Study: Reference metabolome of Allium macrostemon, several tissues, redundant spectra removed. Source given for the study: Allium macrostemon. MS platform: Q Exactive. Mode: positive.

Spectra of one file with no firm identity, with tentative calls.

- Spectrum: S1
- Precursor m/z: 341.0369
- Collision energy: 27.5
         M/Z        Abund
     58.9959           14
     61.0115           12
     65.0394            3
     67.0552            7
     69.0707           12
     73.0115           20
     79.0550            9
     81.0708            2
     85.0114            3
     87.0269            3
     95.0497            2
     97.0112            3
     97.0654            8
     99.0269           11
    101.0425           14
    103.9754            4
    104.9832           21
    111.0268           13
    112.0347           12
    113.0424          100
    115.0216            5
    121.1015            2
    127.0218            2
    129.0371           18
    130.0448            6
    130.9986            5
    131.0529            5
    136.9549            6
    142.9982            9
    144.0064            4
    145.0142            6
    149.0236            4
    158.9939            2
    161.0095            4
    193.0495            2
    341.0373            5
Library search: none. Tentative formulas, best first: C11H17O8S2+ (score 0.11, explains 67%). Low-mass fragments fit 97.0654 C6H9O+.

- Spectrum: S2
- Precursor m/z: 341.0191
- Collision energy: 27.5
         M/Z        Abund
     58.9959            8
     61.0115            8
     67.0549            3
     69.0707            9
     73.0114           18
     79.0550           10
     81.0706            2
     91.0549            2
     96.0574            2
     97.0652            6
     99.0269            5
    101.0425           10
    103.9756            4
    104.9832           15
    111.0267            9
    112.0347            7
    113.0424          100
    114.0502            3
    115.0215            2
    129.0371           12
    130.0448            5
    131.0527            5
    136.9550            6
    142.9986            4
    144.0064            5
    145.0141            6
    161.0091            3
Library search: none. Tentative formulas, best first: C14H14ClN2O2S2+ (score 0.10, explains 68%). Low-mass fragments fit 97.0652 C6H9O+.

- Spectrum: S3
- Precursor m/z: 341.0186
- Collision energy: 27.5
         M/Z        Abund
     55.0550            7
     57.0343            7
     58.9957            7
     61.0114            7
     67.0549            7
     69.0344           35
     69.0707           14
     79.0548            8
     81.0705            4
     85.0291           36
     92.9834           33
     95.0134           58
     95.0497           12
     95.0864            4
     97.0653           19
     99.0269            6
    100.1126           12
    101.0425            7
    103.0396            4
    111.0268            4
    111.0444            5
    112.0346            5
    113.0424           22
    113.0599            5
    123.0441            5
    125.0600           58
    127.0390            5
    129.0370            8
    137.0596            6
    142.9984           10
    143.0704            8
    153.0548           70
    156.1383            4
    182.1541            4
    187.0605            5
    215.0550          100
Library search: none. No confident formula. Low-mass fragments fit 153.0548 C8H9O3+, 125.0600 C7H9O2+, 95.0134 C5H3O2+.
